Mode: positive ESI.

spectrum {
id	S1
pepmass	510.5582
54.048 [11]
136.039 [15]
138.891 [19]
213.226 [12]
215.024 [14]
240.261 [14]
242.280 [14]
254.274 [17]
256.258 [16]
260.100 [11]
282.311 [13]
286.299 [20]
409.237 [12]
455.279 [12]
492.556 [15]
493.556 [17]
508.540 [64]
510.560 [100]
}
Best ion formula, uncertain: C34H72NO+. This scan alone may not settle the call. Much of the strong signal is not assigned to this ion. Observed at 12.5 min.

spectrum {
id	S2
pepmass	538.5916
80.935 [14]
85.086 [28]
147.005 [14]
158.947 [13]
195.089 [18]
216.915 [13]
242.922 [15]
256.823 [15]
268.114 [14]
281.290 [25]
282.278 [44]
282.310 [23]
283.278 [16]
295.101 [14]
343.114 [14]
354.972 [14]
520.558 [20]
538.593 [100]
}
Best ion formula, uncertain: C36H76NO+. Much of the strong signal is not assigned to this ion. Observed at 12.7 min.

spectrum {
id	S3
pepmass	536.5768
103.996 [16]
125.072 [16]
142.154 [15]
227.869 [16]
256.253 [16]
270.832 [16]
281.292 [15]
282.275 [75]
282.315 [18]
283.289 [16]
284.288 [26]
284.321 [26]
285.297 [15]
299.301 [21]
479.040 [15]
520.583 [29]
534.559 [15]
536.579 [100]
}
Best ion formula, uncertain: C36H74NO+. Much of the strong signal is not assigned to this ion. Observed at 11.0 min.

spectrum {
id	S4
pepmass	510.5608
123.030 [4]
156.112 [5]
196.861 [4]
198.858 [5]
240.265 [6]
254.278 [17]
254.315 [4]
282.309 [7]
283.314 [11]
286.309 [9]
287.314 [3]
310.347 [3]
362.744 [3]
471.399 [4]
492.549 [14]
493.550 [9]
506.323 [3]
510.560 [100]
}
Best ion formula, uncertain: C34H72NO+. Observed at 11.6 min.

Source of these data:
Instrument: maXis
This injection: run type: blank; method: maXis QTOF
Study: Coral Interface Metabolomics
